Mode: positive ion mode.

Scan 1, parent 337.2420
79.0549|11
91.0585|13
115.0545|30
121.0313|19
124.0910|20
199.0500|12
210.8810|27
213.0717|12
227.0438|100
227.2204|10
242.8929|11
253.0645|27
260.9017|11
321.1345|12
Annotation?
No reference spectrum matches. No formula scored well. By mass alone: 115.0545 C9H7+, 79.0549 C6H7+. Retention time: 121 s.

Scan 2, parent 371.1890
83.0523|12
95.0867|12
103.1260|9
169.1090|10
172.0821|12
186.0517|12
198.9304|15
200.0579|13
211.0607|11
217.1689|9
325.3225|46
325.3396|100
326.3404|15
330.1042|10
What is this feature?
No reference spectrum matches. No formula scored well. By mass alone: 169.1090 C7H13N4O+, 95.0867 C7H11+. Retention time: 139 s.

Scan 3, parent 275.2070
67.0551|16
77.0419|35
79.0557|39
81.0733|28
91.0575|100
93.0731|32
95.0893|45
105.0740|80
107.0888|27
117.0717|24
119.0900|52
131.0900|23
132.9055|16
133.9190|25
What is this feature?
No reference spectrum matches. Tentative formulas, best first: C15H31O2S+, score 0.21. By mass alone: 67.0551 C5H7+. Retention time: 137 s.

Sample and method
Organism: Gaeumannomyces graminis
Mass spectrometer: Xevo G2 Q-Tof
Preparation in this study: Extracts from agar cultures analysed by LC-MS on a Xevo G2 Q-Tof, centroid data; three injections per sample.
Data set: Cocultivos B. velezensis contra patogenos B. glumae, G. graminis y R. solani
